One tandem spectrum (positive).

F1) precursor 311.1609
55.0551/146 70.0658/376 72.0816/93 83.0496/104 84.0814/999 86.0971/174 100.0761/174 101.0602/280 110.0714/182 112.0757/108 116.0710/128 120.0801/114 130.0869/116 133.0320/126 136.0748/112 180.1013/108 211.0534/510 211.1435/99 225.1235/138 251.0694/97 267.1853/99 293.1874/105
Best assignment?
Small ions: 130.0869 C6H12NO2+, 116.0710 C5H10NO2+, 112.0757 C6H10NO+, 110.0714 C5H8N3+, 101.0602 C5H9O2+, 100.0761 C5H10NO+, 86.0971 C5H12N+, 84.0814 C5H10N+, 83.0496 C5H7O+, 72.0816 C4H10N+, 70.0658 C4H8N+. Retention 130 s.

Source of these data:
Species: Rattus norvegicus
Acquired on: Q Exactive
Time: time point 1
Method: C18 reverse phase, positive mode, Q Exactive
Extract: methanol-water methanol-water (1:1)
Treatment: prebiotic diet (GOS and polydextrose)
Latitude and longitude as deposited: 42.06 N, 87.67 W
Material: feces
Strain: Sprague Dawley
Dataset: ONR Primary - Stool and Plasma
MassIVE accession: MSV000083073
